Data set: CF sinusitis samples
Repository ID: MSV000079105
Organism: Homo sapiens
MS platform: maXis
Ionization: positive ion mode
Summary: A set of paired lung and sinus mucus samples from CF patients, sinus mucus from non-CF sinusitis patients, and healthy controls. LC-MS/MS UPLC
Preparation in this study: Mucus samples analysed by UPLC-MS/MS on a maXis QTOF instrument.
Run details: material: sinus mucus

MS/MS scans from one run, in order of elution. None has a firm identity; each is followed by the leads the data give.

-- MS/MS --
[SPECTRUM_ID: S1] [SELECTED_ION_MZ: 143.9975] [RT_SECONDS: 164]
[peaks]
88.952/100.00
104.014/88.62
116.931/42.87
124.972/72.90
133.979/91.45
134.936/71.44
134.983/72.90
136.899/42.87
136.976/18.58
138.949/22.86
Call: Reads as inorganic or metal-containing ion.

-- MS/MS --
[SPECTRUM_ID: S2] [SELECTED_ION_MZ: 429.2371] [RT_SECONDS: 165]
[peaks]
110.071/21.95 (C5H8N3+)
115.055/10.00 (C9H7+)
129.103/25.73 (C6H13N2O+)
132.085/9.03
136.073/10.36 (C3H10N3O3+)
156.082/14.15 (C11H10N+)
162.094/9.88
169.101/10.73 (C13H13+)
185.089/15.73
187.107/12.93
199.112/12.44 (C14H15O+)
213.086/14.39
215.105/11.22
215.140/100.00 (C10H19N2O3+)
229.155/10.00 (C11H21N2O3+)
294.903/17.08
323.177/11.10
339.181/9.27
Call: Tentative composition C19H33N4O7+.

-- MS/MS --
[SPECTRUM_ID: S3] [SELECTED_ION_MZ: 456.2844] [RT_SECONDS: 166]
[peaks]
129.104/96.68 (C6H13N2O+)
130.107/18.75
139.089/32.37
171.146/13.75
173.090/12.78
217.158/23.89 (C13H19N3+•)
222.127/22.91 (C13H18O3+•)
240.136/100.00 (C11H18N3O3+)
241.135/13.89 (C15H17N2O+)
256.167/14.03 (C12H22N3O3+)
258.111/12.63
311.208/20.97 (C15H27N4O3+)
321.193/23.75 (C16H25N4O3+)
327.118/13.06
327.744/12.78
339.203/43.75 (C16H27N4O4+)
340.202/31.40
345.884/14.72
Call: Likely formula C21H37N5O6 ([M+H]+, ion C21H38N5O6+). This scan alone may not settle the call.
Chance of each structure: CC(C)C(NC(=O)C(NC(=O)C(CCCCN)NC(=O)C1CCC(=O)N1)C(C)C)C(=O)O as [M+H]+ (in silico) (0.13) | CC(C)C(NC(=O)C(NC(=O)C(CCCCN)NC(=O)C(N)CCC(=O)O)C(C)C)C(=O)O as [M+H-H2O]+ (in silico) (0.03) | something else (0.84)

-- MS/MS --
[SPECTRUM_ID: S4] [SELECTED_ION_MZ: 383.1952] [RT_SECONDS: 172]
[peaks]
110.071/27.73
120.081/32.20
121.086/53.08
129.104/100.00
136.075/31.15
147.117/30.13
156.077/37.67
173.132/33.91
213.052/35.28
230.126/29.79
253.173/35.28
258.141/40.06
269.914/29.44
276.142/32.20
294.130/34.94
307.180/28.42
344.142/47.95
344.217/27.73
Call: Unassigned.

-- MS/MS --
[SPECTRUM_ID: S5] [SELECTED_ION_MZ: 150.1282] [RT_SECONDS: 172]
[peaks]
91.052/6.01
93.057/7.86
105.066/7.55
106.065/7.24
116.929/8.63
120.080/52.69
121.087/10.63
122.059/6.01
131.074/8.17
134.097/49.32 (C9H12N+)
134.940/10.02
135.104/100.00 (C9H13N+•)
136.109/26.81
139.066/7.55
150.128/16.80 (C10H16N+ precursor)
Call: Ion formula C10H16N+; adduct and structure open. This scan alone may not settle the call.

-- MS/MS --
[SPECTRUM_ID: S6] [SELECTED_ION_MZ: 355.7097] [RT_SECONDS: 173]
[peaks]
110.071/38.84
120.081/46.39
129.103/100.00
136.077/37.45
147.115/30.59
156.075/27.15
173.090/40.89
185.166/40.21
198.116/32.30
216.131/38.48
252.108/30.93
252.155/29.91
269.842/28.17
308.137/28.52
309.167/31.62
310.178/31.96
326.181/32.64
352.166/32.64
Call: Unknown.

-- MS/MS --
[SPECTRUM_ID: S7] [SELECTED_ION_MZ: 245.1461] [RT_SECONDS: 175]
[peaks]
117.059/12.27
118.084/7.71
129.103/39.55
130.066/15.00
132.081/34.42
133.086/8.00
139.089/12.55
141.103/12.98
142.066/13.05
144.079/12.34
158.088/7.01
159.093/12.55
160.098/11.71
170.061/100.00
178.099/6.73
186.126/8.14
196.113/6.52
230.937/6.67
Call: No annotation.

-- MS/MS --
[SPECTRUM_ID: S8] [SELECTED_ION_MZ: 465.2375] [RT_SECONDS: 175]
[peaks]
110.071/38.50
120.082/43.77 (C8H10N+)
126.056/22.11 (C6H8NO2+)
129.104/16.25 (C6H13N2O+)
171.112/50.05
199.108/100.00 (C9H15N2O3+)
201.121/15.66
203.103/26.49 (C8H15N2O4+)
209.099/20.94
216.140/17.42 (C14H18NO+)
217.136/38.06 (C13H17N2O+)
221.112/37.48
226.154/17.13
227.107/16.25 (C15H15O2+)
318.169/46.85
319.173/18.30
346.180/19.91
370.887/15.66
Call: Tentative composition C22H33N4O7+.
Chance of each structure for C22H32N4O7 [M+H]+: CC(O)C(NC(=O)C(NC(=O)C1CCCN1C(=O)C(N)Cc1ccccc1)C(C)O)C(=O)O (in silico) (0.11) | something else (0.89)
